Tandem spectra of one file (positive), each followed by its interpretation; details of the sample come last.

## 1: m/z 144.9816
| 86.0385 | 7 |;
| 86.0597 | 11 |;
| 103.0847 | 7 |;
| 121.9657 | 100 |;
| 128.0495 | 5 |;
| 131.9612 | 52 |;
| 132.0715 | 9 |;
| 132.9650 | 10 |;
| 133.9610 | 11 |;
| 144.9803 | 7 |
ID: Likely inorganic or metal-containing ion. Confidence 0.80. tR 8.5 min.

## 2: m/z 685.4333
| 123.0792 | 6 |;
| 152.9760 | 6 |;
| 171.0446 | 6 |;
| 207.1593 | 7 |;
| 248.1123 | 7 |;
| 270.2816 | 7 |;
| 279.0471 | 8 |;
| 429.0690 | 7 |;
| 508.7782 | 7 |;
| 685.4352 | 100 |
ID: The ion is C42H63NaO4P+. Another ion of the same compound would help confirm this. tR 8.7 min.

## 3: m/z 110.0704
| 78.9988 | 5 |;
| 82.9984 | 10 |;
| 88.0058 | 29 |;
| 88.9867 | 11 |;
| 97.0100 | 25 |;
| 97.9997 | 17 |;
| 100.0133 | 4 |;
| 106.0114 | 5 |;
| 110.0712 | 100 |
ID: C5H8N3+; most likely C5H7N3 as [M+H]+. No structure assigned. tR 8.7 min.

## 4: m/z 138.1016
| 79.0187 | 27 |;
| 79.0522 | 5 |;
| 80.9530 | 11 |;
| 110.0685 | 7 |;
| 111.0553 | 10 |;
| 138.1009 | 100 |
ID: Ion formula probably C7H12N3+. A better scan would help confirm this. tR 8.7 min.

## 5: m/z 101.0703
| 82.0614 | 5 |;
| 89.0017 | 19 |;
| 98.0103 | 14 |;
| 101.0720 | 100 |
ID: Ion formula probably C4H9N2O+. tR 8.8 min.

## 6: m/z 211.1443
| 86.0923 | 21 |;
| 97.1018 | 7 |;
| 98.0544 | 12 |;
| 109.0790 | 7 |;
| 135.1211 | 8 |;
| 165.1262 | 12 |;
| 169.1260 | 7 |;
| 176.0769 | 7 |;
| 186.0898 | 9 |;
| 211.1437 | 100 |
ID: The ion is C11H19N2O2+. A better scan would help confirm this. tR 8.8 min.

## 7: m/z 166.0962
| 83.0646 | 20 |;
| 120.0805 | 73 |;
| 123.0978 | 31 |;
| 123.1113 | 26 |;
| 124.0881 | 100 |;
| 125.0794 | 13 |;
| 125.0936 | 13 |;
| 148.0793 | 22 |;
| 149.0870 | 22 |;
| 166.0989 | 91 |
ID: Low-mass fragments fit 120.0805 C8H10N+. Commonly read as 120.0805 (phenylalanine immonium), though other structures fit. tR 9.0 min.

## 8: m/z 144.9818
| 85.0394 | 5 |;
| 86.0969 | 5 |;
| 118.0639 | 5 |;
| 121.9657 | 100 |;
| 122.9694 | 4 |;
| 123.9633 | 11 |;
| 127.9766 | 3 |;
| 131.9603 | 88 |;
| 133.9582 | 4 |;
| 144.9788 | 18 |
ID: Likely inorganic or metal-containing ion. Confidence 0.80. tR 9.1 min.

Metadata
Source given for the study: Homo sapiens
MS platform: maXis
Strain: Achromobacter xylosoxidans C54
Extract: SPE, 100% methanol elution
Method: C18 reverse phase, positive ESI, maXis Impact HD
Setting: aerobic
Material: culture supernatant
Medium: brain heart infusion broth
Study: HMP cultures full set
Accession: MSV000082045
